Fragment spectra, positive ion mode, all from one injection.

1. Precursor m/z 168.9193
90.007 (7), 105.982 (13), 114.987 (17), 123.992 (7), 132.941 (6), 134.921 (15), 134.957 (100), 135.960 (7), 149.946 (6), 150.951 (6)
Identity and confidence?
Reads as inorganic or metal-containing ion. RT 1.2 min.

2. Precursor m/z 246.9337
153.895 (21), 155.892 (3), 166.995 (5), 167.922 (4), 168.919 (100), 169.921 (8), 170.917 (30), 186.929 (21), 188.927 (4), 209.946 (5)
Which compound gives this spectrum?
Reads as inorganic or metal-containing ion. RT 1.4 min.

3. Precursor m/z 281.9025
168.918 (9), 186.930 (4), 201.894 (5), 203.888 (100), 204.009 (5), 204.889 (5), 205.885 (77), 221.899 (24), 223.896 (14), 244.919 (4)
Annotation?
Reads as inorganic or metal-containing ion. RT 1.5 min.

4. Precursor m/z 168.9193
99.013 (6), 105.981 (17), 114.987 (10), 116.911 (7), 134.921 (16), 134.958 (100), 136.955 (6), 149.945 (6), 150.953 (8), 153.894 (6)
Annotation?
Reads as inorganic or metal-containing ion. RT 1.7 min.

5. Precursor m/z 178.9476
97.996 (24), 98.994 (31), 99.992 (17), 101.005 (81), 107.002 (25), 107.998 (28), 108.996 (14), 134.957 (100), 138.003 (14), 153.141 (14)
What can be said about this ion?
Reads as inorganic or metal-containing ion. This scan alone may not settle the call. RT 2.5 min.

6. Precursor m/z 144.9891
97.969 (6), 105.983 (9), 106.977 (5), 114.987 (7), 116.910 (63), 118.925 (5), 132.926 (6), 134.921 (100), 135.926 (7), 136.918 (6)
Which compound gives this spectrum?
Reads as inorganic or metal-containing ion. RT 2.5 min.

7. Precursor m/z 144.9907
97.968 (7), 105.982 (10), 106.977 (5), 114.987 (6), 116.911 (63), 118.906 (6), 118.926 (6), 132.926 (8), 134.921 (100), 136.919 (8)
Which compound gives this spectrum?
Reads as inorganic or metal-containing ion. RT 3.1 min.

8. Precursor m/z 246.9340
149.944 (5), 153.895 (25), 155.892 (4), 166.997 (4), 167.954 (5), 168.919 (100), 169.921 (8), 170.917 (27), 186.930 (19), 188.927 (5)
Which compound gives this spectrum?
Reads as inorganic or metal-containing ion. RT 3.2 min.

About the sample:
Organism or sample type: Nostoc calcicola
Mass spectrometer: impact
Fraction: BB3
Dataset: Fractionation of strain 142 and 5
